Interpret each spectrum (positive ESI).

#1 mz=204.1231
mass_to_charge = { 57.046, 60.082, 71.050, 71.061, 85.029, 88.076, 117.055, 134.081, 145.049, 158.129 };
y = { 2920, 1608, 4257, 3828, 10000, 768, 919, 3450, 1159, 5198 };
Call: The ion is C9H18NO4+. A better scan would help confirm this. RT 1.4 min.
Peaks:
m/z 60.082 C3H10N+
m/z 71.050 C4H7O+
m/z 85.029 C4H5O2+
m/z 88.076 C4H10NO+
m/z 117.055 C5H9O3+
m/z 134.081 C5H12NO3+
m/z 145.049 C6H9O4+

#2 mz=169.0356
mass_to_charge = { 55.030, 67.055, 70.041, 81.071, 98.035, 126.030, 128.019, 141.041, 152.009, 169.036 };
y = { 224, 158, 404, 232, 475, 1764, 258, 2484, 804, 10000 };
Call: [M+H]+ of C5H4N4O3, probably Uric acid, O=c1[nH]c(=O)c2[nH]c(O)nc2[nH]1. Likely class: Imidazopyrimidines. RT 1.4 min.
Chance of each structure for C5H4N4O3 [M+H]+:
Uric acid, O=c1[nH]c(=O)c2[nH]c(O)nc2[nH]1, p=86%
2,4-dihydro-1H-pyrazolo[4,3-d]pyrimidine-3,5,7-trione, O=c1[nH]c(=O)c2[nH][nH]c(=O)c2[nH]1, p=4%
not listed, p=10%
Peaks:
m/z 55.030 C2H3N2+
m/z 98.035 C3H4N3O+
m/z 126.030 C4H4N3O2+
m/z 141.041 C4H5N4O2+
m/z 169.036 C5H5N4O3+ (precursor)

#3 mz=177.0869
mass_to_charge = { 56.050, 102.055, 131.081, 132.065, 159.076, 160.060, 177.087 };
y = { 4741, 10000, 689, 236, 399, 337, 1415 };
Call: [M+H]+ of C6H12N2O4, probably Ethylenediaminediacetic acid, O=C(O)CNCCNCC(=O)O. Likely class: Carboxylic acids and derivatives. RT 1.4 min.
Chance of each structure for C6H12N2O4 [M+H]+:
Ethylenediaminediacetic acid, O=C(O)CNCCNCC(=O)O, p=72%
2-[2-aminoethyl(carboxymethyl)amino]acetic acid, NCCN(CC(=O)O)CC(=O)O, p=11%
not listed, p=17%
Peaks:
m/z 56.050 C3H6N+
m/z 102.055 C4H8NO2+ from *CCNCC(=O)O
m/z 131.081 C5H11N2O2+
m/z 177.087 C6H13N2O4+ (precursor)

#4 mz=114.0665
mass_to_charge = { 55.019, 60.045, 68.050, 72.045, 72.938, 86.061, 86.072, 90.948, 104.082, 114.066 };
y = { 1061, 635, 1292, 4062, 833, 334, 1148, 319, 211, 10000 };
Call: The ion is C4H8N3O+. Likely class: Carboxylic acids and derivatives. RT 1.4 min.
Chance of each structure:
Creatine, CN(CC(=O)O)C(=N)N as [M+H-H2O]+, p=30%
Creatinine, CN1CC(=O)NC1=N as [M+H]+, p=4%
not listed, p=66%
Peaks:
m/z 55.019 C3H3O+
m/z 60.045 C2H6NO+
m/z 72.045 C3H6NO+
m/z 86.072 C3H8N3+
m/z 114.066 C4H8N3O+ (precursor)

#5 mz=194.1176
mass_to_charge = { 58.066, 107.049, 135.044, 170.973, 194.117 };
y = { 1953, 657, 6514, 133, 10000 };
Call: [M]+ of C11H16NO2; best candidate, uncertain: (4-carboxyphenyl)methyl-trimethylazanium, C[N+](C)(C)Cc1ccc(C(=O)O)cc1. RT 1.4 min.
Chance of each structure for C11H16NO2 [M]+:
(4-carboxyphenyl)methyl-trimethylazanium, C[N+](C)(C)Cc1ccc(C(=O)O)cc1, p=58%
(3-carboxyphenyl)methyl-trimethylazanium, C[N+](C)(C)Cc1cccc(C(=O)O)c1, p=6%
not listed, p=36%
Peaks:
m/z 58.066 C3H8N+
m/z 107.049 C7H7O+
m/z 135.044 C8H7O2+
m/z 194.117 C11H16NO2+ (precursor)

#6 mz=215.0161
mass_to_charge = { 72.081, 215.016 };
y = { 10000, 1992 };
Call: Ion formula probably C6H8NaO7+. Another ion of the same compound would help confirm this. Much of the strong signal is not assigned to this ion. RT 1.4 min.

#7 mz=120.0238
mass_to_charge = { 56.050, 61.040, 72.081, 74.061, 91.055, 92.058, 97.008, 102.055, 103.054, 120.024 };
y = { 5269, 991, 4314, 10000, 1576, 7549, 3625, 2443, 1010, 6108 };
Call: Unknown. RT 1.4 min.

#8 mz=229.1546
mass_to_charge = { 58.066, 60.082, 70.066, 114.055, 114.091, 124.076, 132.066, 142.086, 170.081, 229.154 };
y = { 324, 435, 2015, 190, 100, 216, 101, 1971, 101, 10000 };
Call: [M]+ of C11H21N2O3, probably Tmap, CC(C(=O)N1CCCC1C(=O)[O-])[N+](C)(C)C. Likely class: Carboxylic acids and derivatives. RT 1.5 min.
Chance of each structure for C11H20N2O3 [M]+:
Tmap, CC(C(=O)N1CCCC1C(=O)[O-])[N+](C)(C)C, p=70%
not listed, p=30%
Peaks:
m/z 58.066 C3H8N+
m/z 60.082 C3H10N+ protonated trimethylamine
m/z 70.066 C4H8N+ pyrrolinium (proline/pyrrolidine immonium)
m/z 114.055 C5H8NO2+
m/z 114.091 C6H12NO+
m/z 124.076 C7H10NO+
m/z 132.066 C5H10NO3+
m/z 142.086 C7H12NO2+
m/z 170.081 C8H12NO3+
m/z 229.154 C11H21N2O3+ (precursor)

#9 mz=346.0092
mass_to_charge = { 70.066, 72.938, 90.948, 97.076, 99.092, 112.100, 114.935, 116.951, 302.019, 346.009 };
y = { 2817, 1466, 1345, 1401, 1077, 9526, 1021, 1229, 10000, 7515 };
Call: Reads as iron adduct ion (FeC10H14N2O8+). RT 1.5 min.

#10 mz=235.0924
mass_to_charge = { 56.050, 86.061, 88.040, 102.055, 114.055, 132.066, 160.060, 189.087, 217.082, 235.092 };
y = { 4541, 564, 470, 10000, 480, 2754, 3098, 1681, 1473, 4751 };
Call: [M+H]+ of C8H14N2O6, probably Ethylenediaminetriacetic acid, O=C(O)CNCCN(CC(=O)O)CC(=O)O. Likely class: Carboxylic acids and derivatives. RT 1.5 min.
Chance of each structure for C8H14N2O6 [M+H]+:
Ethylenediaminetriacetic acid, O=C(O)CNCCN(CC(=O)O)CC(=O)O, p=71%
not listed, p=29%
Peaks:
m/z 56.050 C3H6N+
m/z 86.061 C4H8NO+
m/z 88.040 C3H6NO2+
m/z 102.055 C4H8NO2+ from *CCNCC(=O)O
m/z 114.055 C5H8NO2+
m/z 132.066 C5H10NO3+
m/z 160.060 C6H10NO4+ from *CCN(CC(=O)O)CC(=O)O
m/z 189.087 C7H13N2O4+
m/z 217.082 C8H13N2O5+
m/z 235.092 C8H15N2O6+ (precursor)

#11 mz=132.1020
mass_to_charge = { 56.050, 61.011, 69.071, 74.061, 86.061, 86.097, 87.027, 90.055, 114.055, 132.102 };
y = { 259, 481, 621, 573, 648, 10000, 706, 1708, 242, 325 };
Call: [M+H]+ of C6H13NO2; a weak lead is Leucine, CC(C)CC(N)C(=O)O or something close to it. Likely class: Carboxylic acids and derivatives. RT 1.5 min.
Chance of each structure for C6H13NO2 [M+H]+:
Leucine, CC(C)CC(N)C(=O)O, p=55%
Isoleucine, CCC(C)C(N)C(=O)O, p=6%
not listed, p=39%
Peaks:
m/z 69.071 C5H9+
m/z 74.061 C3H8NO+
m/z 86.061 C4H8NO+
m/z 86.097 C5H12N+
m/z 90.055 C3H8NO2+
m/z 132.102 C6H14NO2+ (precursor)

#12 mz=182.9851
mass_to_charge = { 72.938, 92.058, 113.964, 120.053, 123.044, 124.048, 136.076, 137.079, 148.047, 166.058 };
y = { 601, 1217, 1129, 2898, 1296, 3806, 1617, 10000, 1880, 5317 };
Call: Reads as inorganic or metal-containing ion. A better scan would help confirm this. RT 1.5 min.

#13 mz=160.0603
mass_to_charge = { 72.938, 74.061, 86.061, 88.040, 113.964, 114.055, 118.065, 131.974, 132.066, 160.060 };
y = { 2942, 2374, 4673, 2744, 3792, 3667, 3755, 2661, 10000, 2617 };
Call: Ion formula probably C6H10NO4+. May be an in-source fragment. RT 1.5 min.
Peaks:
m/z 74.061 C3H8NO+
m/z 86.061 C4H8NO+
m/z 88.040 C3H6NO2+
m/z 114.055 C5H8NO2+
m/z 132.066 C5H10NO3+
m/z 160.060 C6H10NO4+ (precursor)

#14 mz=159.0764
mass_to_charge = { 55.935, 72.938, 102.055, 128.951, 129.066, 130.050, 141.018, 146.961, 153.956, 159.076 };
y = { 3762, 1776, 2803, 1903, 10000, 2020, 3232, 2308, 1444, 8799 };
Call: Ion formula probably C6H11N2O3+. RT 1.5 min.

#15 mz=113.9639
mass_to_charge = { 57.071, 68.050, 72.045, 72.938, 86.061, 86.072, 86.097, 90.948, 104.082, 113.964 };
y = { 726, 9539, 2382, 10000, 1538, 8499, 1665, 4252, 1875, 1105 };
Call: Reads as iron adduct ion (FeC2H4NO+). RT 1.5 min.

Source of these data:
Sample origin: Homo sapiens
Study design: Human samples measured on a Q Exactive instrument, with pooled QC and blank runs.
Method: Q Exactive
Study: data grenoble-08-06-2020-blabla
Repository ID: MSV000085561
